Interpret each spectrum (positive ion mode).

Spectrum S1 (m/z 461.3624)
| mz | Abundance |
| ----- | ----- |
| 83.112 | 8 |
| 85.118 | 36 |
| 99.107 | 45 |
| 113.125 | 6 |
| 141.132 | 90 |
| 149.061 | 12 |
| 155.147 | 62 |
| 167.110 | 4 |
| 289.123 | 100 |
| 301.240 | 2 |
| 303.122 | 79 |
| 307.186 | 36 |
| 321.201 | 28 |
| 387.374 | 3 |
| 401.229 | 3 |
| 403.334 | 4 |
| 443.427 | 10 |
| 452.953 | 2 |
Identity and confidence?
The ion is C29H49O4+. A better scan would help confirm this. Some main peaks are unassigned, so the spectrum may be mixed. Observed at 23.7 min.

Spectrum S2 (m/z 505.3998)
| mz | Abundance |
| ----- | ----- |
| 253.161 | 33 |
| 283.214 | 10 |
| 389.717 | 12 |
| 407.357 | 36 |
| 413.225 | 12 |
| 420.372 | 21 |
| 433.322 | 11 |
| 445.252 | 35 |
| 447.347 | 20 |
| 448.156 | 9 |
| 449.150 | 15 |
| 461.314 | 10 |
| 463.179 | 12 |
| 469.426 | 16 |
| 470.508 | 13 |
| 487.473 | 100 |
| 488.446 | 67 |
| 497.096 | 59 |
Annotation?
Best ion formula, uncertain: C30H53N2O4+. A better scan would help confirm this. Observed at 23.7 min.

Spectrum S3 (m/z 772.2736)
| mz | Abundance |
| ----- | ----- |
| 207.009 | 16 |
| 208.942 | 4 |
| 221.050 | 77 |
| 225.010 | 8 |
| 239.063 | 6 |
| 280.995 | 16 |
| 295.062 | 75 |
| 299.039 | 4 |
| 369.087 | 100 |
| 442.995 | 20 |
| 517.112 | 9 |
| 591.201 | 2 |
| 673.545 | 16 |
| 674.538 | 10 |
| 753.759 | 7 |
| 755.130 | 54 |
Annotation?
Reads as siloxane background ion. A better scan would help confirm this. (p = 0.93). Observed at 23.8 min.

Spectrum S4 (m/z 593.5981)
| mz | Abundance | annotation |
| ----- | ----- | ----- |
| 309.327 | 27 | C20H41N2+ |
| 310.311 | 100 | C20H40NO+ |
| 311.314 | 2 |  |
| 327.338 | 47 | C20H43N2O+ |
| 593.600 | 2 | C38H77N2O2+ precursor |
Best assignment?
[M+H]+ of C38H76N2O2; probably CCCCCCCCCCCCCCCCCC(=O)NCCNC(=O)CCCCCCCCCCCCCCCCC or a near isomer. (p = 0.75). Observed at 23.8 min.
Chance of each structure for C38H76N2O2 [M+H]+: CCCCCCCCCCCCCCCCCC(=O)NCCNC(=O)CCCCCCCCCCCCCCCCC: 0.75; not listed: 0.25

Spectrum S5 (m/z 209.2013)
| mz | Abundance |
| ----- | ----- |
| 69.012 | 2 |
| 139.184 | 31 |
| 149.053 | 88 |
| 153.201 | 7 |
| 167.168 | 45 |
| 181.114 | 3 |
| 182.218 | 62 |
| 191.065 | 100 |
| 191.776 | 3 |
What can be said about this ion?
The ion is C13H25N2+. A better scan would help confirm this. Some main peaks are unassigned, so the spectrum may be mixed. Observed at 23.8 min.

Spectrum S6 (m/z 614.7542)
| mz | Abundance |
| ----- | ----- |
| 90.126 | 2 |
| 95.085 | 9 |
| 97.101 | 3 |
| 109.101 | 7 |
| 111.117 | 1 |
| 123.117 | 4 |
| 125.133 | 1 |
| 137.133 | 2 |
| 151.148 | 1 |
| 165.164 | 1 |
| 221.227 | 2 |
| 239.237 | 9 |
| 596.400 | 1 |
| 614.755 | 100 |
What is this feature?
Small ions: 165.164 C12H21+, 151.148 C11H19+, 137.133 C10H17+, 125.133 C9H17+, 123.117 C9H15+, 111.117 C8H15+, 109.101 C8H13+, 97.101 C7H13+, 95.085 C7H11+. Observed at 23.9 min.

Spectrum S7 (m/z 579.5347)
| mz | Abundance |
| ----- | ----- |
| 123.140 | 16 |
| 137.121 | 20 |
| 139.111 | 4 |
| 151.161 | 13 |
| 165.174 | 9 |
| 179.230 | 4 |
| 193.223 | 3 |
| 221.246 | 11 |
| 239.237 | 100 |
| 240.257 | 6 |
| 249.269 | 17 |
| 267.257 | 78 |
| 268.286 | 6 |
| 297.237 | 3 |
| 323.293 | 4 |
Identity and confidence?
The ion is C37H71O4+. A better scan would help confirm this. Observed at 24.0 min.

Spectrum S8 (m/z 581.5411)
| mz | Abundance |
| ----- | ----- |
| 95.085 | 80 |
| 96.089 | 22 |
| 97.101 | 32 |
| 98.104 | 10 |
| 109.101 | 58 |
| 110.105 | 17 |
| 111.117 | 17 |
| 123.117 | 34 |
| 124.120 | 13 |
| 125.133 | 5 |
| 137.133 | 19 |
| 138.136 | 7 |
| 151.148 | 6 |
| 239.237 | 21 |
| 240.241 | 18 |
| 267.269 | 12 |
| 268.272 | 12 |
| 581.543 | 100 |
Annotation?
Small ions: 151.148 C11H19+, 137.133 C10H17+, 125.133 C9H17+, 123.117 C9H15+, 111.117 C8H15+, 109.101 C8H13+, 97.101 C7H13+, 95.085 C7H11+. Formula candidates: C39H69N2O+ 0.10. Observed at 24.1 min.

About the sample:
Source: Homo sapiens
MS platform: LTQ Velos ETD
Clinical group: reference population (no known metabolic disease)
Method: lipidomics LC-MS/MS positive mode
Material: cerebrospinal fluid
Title: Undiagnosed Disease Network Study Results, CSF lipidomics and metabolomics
